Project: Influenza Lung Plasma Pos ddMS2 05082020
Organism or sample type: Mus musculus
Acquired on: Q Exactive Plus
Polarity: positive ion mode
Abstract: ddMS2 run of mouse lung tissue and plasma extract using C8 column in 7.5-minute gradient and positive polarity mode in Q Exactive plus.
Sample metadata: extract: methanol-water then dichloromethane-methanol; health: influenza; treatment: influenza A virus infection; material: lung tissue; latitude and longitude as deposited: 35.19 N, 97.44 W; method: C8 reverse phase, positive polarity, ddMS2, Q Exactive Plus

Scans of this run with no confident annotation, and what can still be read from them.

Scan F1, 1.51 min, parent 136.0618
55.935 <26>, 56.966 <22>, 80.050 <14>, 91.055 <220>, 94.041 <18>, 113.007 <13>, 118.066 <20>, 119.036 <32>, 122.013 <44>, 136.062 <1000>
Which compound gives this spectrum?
Ion formula C5H6N5+; adduct and structure open.

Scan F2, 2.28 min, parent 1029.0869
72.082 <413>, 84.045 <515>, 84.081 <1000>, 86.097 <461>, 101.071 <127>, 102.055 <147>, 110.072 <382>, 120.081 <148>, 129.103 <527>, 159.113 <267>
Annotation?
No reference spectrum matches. Formula: undetermined. Small ions: 120.081 C8H10N+, 110.072 C5H8N3+, 102.055 C4H8NO2+, 101.071 C4H9N2O+, 86.097 C5H12N+, 84.081 C5H10N+, 84.045 C4H6NO+, 72.082 C4H10N+. Often a marker: 110.072 (histidine immonium), 86.097 (leucine or isoleucine immonium), 84.081 (lysine or pipecolate immonium); isomers are possible.

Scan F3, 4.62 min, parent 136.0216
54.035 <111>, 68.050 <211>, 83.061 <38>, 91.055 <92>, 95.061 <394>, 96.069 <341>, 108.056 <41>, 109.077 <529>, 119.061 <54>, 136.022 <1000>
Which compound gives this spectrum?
Ion formula probably C7H6NS+. This spectrum alone may not be enough to confirm it.

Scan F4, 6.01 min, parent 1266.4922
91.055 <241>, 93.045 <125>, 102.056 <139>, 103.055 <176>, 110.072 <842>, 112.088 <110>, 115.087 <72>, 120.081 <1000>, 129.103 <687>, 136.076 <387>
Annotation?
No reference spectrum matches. Formula: undetermined. Small ions: 136.076 C8H10NO+, 129.103 C6H13N2O+, 120.081 C8H10N+, 115.087 C5H11N2O+, 112.088 C5H10N3+, 110.072 C5H8N3+, 103.055 C8H7+, 102.056 C4H8NO2+, 93.045 C5H5N2+, 91.055 C7H7+. Often a marker: 136.076 (tyrosine immonium), 120.081 (phenylalanine immonium), 110.072 (histidine immonium); isomers are possible.
